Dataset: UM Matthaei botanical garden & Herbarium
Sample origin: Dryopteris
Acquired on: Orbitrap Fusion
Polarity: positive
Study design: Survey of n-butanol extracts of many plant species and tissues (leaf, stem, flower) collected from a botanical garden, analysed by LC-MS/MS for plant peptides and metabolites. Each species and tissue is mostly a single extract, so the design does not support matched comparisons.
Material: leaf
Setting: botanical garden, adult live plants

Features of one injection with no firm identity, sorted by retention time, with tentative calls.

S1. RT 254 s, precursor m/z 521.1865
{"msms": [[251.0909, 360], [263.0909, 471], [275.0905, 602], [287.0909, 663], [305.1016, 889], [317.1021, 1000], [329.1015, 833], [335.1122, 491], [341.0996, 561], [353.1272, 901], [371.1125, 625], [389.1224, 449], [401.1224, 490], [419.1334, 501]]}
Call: Composition C22H33O14+; not identified further.

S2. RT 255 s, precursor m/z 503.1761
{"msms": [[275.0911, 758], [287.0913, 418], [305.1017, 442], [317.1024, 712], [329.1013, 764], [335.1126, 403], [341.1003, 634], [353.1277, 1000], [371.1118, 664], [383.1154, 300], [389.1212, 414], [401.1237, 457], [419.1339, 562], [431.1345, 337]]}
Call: Tentative composition C22H31O13+. Confidence 0.84.
Fragment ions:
- m/z 275.0911 C15H15O5+
- m/z 305.1017 C16H17O6+
- m/z 335.1126 C17H19O7+
- m/z 371.1118 C20H19O7+
- m/z 401.1237 C21H21O8+
- m/z 419.1339 C21H23O9+
- m/z 431.1345 C22H23O9+
Candidates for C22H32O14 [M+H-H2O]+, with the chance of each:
- CCCC(=O)c1c(O)c(C2OC(CO)C(O)C(O)C2O)c(O)c(C2OC(CO)C(O)C(O)C2O)c1O 0.30
- something else 0.70

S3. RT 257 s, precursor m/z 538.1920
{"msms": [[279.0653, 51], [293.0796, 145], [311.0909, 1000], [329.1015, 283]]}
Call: Tentative composition C25H32NO12+. Confidence 0.81.
Fragment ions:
- m/z 279.0653 C17H11O4+
- m/z 311.0909 C18H15O5+
- m/z 329.1015 C18H17O6+

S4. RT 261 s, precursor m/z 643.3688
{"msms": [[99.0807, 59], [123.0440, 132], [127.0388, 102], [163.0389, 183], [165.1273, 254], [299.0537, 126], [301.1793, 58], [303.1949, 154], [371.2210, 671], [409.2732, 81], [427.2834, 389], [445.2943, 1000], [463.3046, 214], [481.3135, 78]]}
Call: [M+H]+ of C33H54O12; a weak lead is CC(C)(O)CCC(O)C(C)(OC1OC(CO)C(O)C(O)C1O)C1CCC2(O)C3=CC(=O)C4CC(O)C(O)CC4(C)C3CCC12C or something close to it. Class: Steroids and steroid derivatives. Confidence 0.51.
Fragment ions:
- m/z 99.0807 C6H11O+
- m/z 123.0440 C7H7O2+
- m/z 127.0388 C6H7O3+
- m/z 163.0389 C9H7O3+
- m/z 165.1273 C11H17O+
- m/z 301.1793 C19H25O3+
- m/z 303.1949 C19H27O3+
- m/z 445.2943 C27H41O5+
- m/z 463.3046 C27H43O6+
Candidates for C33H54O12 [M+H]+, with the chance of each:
- CC(C)(CCC(O)C(C)(O)C1CCC2(O)C3=CC(=O)C4CC(O)C(O)CC4(C)C3CCC12C)OC1OC(CO)C(O)C(O)C1O 0.12
- CC(C)(O)CCC(OC1OC(CO)C(O)C(O)C1O)C(C)(O)C1CCC2(O)C3=CC(=O)C4CC(O)C(O)CC4(C)C3CCC12C 0.05
- CC(C)(O)CCC(O)C(C)(OC1OC(CO)C(O)C(O)C1O)C1CCC2(O)C3=CC(=O)C4CC(O)C(O)CC4(C)C3CCC12C 0.04
- something else 0.79

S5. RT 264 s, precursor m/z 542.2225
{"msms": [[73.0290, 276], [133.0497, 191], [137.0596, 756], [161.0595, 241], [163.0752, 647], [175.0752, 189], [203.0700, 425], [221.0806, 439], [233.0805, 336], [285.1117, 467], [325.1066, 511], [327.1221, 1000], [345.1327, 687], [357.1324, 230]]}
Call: Ion C25H36NO12+, likely [M+NH4]+ of C25H32O12; structure open. Confidence 0.99.
Fragment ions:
- m/z 73.0290 C3H5O2+
- m/z 133.0497 C5H9O4+
- m/z 137.0596 C8H9O2+
- m/z 161.0595 C10H9O2+
- m/z 163.0752 C10H11O2+
- m/z 175.0752 C11H11O2+
- m/z 203.0700 C12H11O3+
- m/z 221.0806 C12H13O4+
- m/z 233.0805 C13H13O4+
- m/z 285.1117 C17H17O4+
- m/z 345.1327 C19H21O6+

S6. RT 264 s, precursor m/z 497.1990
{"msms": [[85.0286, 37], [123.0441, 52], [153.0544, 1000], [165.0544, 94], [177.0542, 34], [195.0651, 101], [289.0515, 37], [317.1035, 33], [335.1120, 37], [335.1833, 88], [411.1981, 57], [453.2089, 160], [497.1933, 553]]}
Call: Neutral losses: CO2 to 453.2089. Fragments with one fitting formula: 153.0544 C8H9O3+, 123.0441 C7H7O2+.

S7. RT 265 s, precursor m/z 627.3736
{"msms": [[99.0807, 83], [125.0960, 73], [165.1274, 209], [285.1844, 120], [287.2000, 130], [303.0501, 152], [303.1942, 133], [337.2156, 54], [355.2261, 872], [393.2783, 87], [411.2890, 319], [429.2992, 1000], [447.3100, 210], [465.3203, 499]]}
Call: [M+H]+ of C33H54O11; a weak lead is CC(C)(CCC(O)C(C)(O)C1CCC2(O)C3=CC(=O)C4CC(O)CCC4(C)C3CCC12C)OC1OC(CO)C(O)C(O)C1O or something close to it. Class: Steroids and steroid derivatives. Confidence 0.50.
Fragment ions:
- m/z 99.0807 C6H11O+
- m/z 125.0960 C8H13O+
- m/z 165.1274 C11H17O+
- m/z 285.1844 C19H25O2+
- m/z 287.2000 C19H27O2+
- m/z 303.0501 C15H11O7+
- m/z 337.2156 C23H29O2+
- m/z 429.2992 C27H41O4+
- m/z 447.3100 C27H43O5+
- m/z 465.3203 C27H45O6+

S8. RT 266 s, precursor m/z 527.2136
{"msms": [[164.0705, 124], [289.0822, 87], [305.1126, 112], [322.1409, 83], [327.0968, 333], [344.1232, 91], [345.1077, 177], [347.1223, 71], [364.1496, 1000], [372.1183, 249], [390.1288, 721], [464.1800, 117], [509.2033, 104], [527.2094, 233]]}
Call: Ion C26H31N4O8+, likely [M+H]+ of C26H30N4O8; structure open. Confidence 0.86.
Fragment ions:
- m/z 164.0705 C9H10NO2+
- m/z 289.0822 C14H13N2O5+
- m/z 305.1126 C15H17N2O5+
- m/z 327.0968 C17H15N2O5+
- m/z 344.1232 C17H18N3O5+
- m/z 345.1077 C17H17N2O6+
- m/z 364.1496 C17H22N3O6+
- m/z 372.1183 C18H18N3O6+
- m/z 390.1288 C18H20N3O7+
- m/z 509.2033 C26H29N4O7+
- m/z 527.2094 precursor

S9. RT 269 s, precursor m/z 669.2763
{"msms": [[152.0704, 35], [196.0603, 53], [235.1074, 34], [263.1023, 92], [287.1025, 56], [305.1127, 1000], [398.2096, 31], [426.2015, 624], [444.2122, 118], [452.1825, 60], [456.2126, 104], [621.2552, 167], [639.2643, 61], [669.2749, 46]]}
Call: Tentative composition C33H41N4O11+. This ion alone may not settle the call. Confidence 0.68.
Fragment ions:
- m/z 196.0603 C9H10NO4+
- m/z 263.1023 C13H15N2O4+
- m/z 287.1025 C15H15N2O4+
- m/z 305.1127 C15H17N2O5+
- m/z 426.2015 C23H28N3O5+
- m/z 444.2122 C23H30N3O6+
- m/z 452.1825 C24H26N3O6+
- m/z 456.2126 C24H30N3O6+
- m/z 621.2552 C32H37N4O9+
- m/z 639.2643 C32H39N4O10+
- m/z 669.2749 precursor

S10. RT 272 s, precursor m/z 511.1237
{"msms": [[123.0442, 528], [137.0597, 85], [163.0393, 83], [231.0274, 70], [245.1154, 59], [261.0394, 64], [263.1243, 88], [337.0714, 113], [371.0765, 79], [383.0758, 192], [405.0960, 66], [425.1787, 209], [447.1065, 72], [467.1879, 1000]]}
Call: Tentative composition C26H23O11+. This ion alone may not settle the call.

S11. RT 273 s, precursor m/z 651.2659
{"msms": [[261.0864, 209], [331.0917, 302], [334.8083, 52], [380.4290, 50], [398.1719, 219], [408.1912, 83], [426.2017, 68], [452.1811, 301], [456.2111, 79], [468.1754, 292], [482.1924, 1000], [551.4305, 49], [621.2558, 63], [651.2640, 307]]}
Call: Tentative composition C33H39N4O10+. A better scan would help confirm this. Confidence 0.72.
Fragment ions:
- m/z 261.0864 C13H13N2O4+
- m/z 331.0917 C16H15N2O6+
- m/z 398.1719 C21H24N3O5+
- m/z 408.1912 C23H26N3O4+
- m/z 426.2017 C23H28N3O5+
- m/z 452.1811 C24H26N3O6+
- m/z 468.1754 C24H26N3O7+
- m/z 482.1924 C25H28N3O7+
- m/z 621.2558 C32H37N4O9+
- m/z 651.2640 precursor

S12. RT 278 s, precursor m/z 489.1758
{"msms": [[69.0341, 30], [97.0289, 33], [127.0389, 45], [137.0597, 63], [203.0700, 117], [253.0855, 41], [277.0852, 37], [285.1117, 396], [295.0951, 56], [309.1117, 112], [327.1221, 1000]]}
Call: Tentative composition C25H29O10+. Class: 2-arylbenzofuran flavonoids. Confidence 0.67.
Fragment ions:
- m/z 127.0389 C6H7O3+
- m/z 137.0597 C8H9O2+
- m/z 203.0700 C12H11O3+
- m/z 253.0855 C16H13O3+
- m/z 285.1117 C17H17O4+
- m/z 309.1117 C19H17O4+
- m/z 327.1221 C19H19O5+

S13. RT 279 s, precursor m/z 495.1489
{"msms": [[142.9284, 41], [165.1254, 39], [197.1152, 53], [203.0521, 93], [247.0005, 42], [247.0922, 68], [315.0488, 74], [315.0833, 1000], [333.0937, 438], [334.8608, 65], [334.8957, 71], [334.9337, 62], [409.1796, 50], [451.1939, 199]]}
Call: Ranked ion formulas (unconfirmed): C22H24N4NaO8+, score 0.12.

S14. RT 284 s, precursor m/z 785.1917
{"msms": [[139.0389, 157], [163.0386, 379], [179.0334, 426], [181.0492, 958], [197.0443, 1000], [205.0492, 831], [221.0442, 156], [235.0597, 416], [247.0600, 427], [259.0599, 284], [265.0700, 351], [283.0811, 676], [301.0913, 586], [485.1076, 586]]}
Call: Fragments with one fitting formula: 139.0389 C7H7O3+.

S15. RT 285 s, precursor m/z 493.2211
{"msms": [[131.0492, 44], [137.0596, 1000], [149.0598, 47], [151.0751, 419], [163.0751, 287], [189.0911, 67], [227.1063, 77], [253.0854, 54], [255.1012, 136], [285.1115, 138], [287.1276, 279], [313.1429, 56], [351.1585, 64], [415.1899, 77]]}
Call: Tentative composition C29H33O7+. Confidence 0.81.
Fragment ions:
- m/z 131.0492 C9H7O+
- m/z 137.0596 C8H9O2+
- m/z 149.0598 C9H9O2+
- m/z 151.0751 C9H11O2+
- m/z 163.0751 C10H11O2+
- m/z 189.0911 C12H13O2+
- m/z 227.1063 C15H15O2+
- m/z 253.0854 C16H13O3+
- m/z 255.1012 C16H15O3+
- m/z 285.1115 C17H17O4+
- m/z 287.1276 C17H19O4+
- m/z 313.1429 C19H21O4+
- m/z 351.1585 C22H23O4+
- m/z 415.1899 C27H27O4+

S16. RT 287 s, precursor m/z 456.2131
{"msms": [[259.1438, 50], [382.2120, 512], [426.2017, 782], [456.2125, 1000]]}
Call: Composition C24H30N3O6+; not identified further. A better scan would help confirm this. Confidence 0.92.
Fragment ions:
- m/z 259.1438 C15H19N2O2+
- m/z 382.2120 C22H28N3O3+
- m/z 426.2017 C23H28N3O5+
- m/z 456.2125 precursor

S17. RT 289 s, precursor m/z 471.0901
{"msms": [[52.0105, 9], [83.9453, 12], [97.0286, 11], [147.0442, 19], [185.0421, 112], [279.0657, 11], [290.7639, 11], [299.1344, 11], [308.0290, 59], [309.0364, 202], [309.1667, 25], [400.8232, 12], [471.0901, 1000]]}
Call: Likely Kaempferol-3-O-glucoside, O=c1c(OC2OC(CO)C(O)C(O)C2O)c(-c2ccc(O)cc2)oc2cc(O)cc(O)c12 or a close isomer (C21H20O11, [M+Na]+). Class: Flavonoids. Confidence 0.79.
Fragment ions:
- m/z 97.0286 C5H5O2+
- m/z 147.0442 C9H7O2+
- m/z 185.0421 C6H10NaO5+
- m/z 279.0657 C17H11O4+
- m/z 308.0290 C15H9NaO6+•
- m/z 309.0364 C15H10NaO6+
- m/z 471.0901 precursor
Candidates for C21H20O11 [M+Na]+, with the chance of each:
- Kaempferol-3-O-glucoside, O=c1c(OC2OC(CO)C(O)C(O)C2O)c(-c2ccc(O)cc2)oc2cc(O)cc(O)c12 0.79
- kaempferol 3-O-glucofuranoside, O=c1c(OC2OC(C(O)CO)C(O)C2O)c(-c2ccc(O)cc2)oc2cc(O)cc(O)c12 0.04
- something else 0.17

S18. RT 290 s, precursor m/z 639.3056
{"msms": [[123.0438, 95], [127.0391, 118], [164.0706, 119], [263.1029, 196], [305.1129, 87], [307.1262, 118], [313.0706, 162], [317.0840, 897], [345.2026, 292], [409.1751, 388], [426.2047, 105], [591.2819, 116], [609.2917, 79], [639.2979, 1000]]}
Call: Tentative composition C28H48NO15+. The selected precursor is its M+1 isotope peak. Confidence 0.60.

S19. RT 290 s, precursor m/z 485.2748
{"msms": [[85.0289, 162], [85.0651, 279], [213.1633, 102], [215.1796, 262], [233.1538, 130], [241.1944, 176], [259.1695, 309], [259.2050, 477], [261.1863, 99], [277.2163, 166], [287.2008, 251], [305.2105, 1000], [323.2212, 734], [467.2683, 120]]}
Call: Ion C25H41O9+, likely [M+H]+ of C25H40O9; structure open. Confidence 0.70.
Fragment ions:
- m/z 85.0289 C4H5O2+
- m/z 85.0651 C5H9O+
- m/z 213.1633 C16H21+
- m/z 215.1796 C16H23+
- m/z 233.1538 C15H21O2+
- m/z 241.1944 C18H25+
- m/z 259.1695 C17H23O2+
- m/z 259.2050 C18H27O+
- m/z 277.2163 C18H29O2+
- m/z 287.2008 C19H27O2+
- m/z 305.2105 C19H29O3+
- m/z 323.2212 C19H31O4+
Candidates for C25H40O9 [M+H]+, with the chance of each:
- CC1(C(=O)O)CCCC2(C)C3CCC4(O)CC3(CCC12)CC4OC1OC(CO)C(O)C(O)C1O 0.12
- something else 0.88

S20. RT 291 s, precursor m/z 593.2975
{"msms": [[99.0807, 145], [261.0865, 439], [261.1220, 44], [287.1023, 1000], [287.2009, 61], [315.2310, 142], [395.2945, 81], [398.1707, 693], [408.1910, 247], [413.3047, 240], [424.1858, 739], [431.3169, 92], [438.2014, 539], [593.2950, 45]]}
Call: Tentative composition C32H41N4O7+. Confidence 0.50.
Fragment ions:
- m/z 99.0807 C6H11O+
- m/z 261.0865 C13H13N2O4+
- m/z 287.1023 C15H15N2O4+
- m/z 287.2009 C19H27O2+
- m/z 315.2310 C21H31O2+
- m/z 398.1707 C21H24N3O5+
- m/z 408.1910 C23H26N3O4+
- m/z 424.1858 C23H26N3O5+
- m/z 431.3169 C28H39N4+
- m/z 438.2014 C24H28N3O5+
- m/z 593.2950 precursor

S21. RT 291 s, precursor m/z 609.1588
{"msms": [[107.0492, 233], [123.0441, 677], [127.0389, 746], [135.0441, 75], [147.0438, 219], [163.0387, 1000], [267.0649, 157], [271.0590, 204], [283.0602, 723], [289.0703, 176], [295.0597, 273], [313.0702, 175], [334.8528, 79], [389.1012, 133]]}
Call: Tentative composition C29H30NaO13+. This ion alone may not settle the call. Confidence 0.59.
Fragment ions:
- m/z 107.0492 C7H7O+
- m/z 123.0441 C7H7O2+
- m/z 127.0389 C6H7O3+
- m/z 135.0441 C8H7O2+
- m/z 147.0438 C9H7O2+
- m/z 163.0387 C9H7O3+
- m/z 267.0649 C16H11O4+
- m/z 283.0602 C16H11O5+
- m/z 289.0703 C15H13O6+
- m/z 295.0597 C17H11O5+
- m/z 313.0702 C17H13O6+
- m/z 389.1012 C23H17O6+

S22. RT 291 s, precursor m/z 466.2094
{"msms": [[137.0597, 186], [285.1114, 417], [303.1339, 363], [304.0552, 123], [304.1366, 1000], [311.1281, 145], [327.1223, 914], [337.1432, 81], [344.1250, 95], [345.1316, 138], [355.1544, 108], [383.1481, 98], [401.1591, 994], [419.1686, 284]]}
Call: Fragments with one fitting formula: 137.0597 C8H9O2+.

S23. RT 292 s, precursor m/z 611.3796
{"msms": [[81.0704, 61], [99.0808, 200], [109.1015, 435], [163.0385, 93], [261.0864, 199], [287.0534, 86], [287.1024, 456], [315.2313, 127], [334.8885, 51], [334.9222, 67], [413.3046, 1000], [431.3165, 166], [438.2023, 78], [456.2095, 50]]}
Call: Tentative composition C33H55O10+. Class: Steroids and steroid derivatives. Confidence 0.81.
Fragment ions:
- m/z 81.0704 C6H9+
- m/z 99.0808 C6H11O+
- m/z 109.1015 C8H13+
- m/z 163.0385 C9H7O3+
- m/z 315.2313 C21H31O2+
- m/z 413.3046 C27H41O3+
- m/z 431.3165 C27H43O4+
Candidates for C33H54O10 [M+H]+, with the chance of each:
- CC(C(O)CCC(C)(C)OC1OC(CO)C(O)C(O)C1O)C1CCC2(O)C3=CC(=O)C4CC(O)CCC4(C)C3CCC12C 0.21
- something else 0.79

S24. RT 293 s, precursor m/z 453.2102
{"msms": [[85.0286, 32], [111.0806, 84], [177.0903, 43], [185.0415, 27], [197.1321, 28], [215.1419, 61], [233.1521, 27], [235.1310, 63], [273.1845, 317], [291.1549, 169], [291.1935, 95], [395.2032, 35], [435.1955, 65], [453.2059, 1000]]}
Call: Fragments with one fitting formula: 111.0806 C7H11O+, 85.0286 C4H5O2+.

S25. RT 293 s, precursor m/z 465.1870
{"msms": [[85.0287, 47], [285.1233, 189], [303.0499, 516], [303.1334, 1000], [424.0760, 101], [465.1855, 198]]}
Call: Ion C22H29N2O9+, likely [M+H]+ of C22H28N2O9; structure open. Confidence 0.77.
Fragment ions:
- m/z 85.0287 C4H5O2+
- m/z 285.1233 C16H17N2O3+
- m/z 303.0499 C15H11O7+
- m/z 303.1334 C16H19N2O4+
- m/z 465.1855 precursor

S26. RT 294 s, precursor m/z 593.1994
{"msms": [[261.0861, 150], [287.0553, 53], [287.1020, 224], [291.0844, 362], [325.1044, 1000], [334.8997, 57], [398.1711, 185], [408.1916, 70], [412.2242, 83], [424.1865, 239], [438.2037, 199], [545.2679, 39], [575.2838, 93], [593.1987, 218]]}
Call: Tentative composition C27H38KO12+. This ion alone may not settle the call. Confidence 0.71.
Fragment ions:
- m/z 287.0553 C15H11O6+
- m/z 291.0844 C10H20KO7+
- m/z 325.1044 C14H22KO6+
- m/z 424.1865 C20H33KO7+•
- m/z 438.2037 C26H30O6+•
- m/z 593.1987 precursor

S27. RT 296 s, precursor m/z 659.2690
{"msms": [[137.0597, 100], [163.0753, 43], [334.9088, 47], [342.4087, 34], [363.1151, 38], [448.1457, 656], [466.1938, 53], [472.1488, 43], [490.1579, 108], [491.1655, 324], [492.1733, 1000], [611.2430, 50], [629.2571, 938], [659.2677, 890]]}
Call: Neutral losses: CH2O to 629.2571. Fragments with one fitting formula: 137.0597 C8H9O2+.

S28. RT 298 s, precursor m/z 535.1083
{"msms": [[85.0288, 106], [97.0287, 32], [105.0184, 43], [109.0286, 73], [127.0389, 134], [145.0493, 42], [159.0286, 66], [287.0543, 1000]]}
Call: Likely UNII-Y21Y84KXUM, O=C(O)CC(=O)OCC1OC(Oc2c(-c3ccc(O)cc3)oc3cc(O)cc(O)c3c2=O)C(O)C(O)C1O or a close isomer (C24H22O14, [M+H]+). Class: Flavonoids. Confidence 0.76.
Fragment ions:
- m/z 85.0288 C4H5O2+
- m/z 105.0184 C3H5O4+
- m/z 109.0286 C6H5O2+
- m/z 127.0389 C6H7O3+
- m/z 145.0493 C6H9O4+
- m/z 159.0286 C6H7O5+
- m/z 287.0543 C15H11O6+
Candidates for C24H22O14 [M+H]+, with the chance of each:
- UNII-Y21Y84KXUM, O=C(O)CC(=O)OCC1OC(Oc2c(-c3ccc(O)cc3)oc3cc(O)cc(O)c3c2=O)C(O)C(O)C1O 0.76
- something else 0.24

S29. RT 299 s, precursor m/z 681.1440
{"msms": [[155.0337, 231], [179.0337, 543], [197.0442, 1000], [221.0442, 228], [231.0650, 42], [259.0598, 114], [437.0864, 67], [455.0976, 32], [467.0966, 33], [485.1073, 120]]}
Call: Ion C33H29O16+, likely [M+H]+ of C33H28O16; structure open. Confidence 0.76.
Fragment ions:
- m/z 155.0337 C7H7O4+
- m/z 179.0337 C9H7O4+
- m/z 197.0442 C9H9O5+
- m/z 221.0442 C11H9O5+
- m/z 231.0650 C13H11O4+
- m/z 259.0598 C14H11O5+
- m/z 437.0864 C23H17O9+
- m/z 485.1073 C24H21O11+
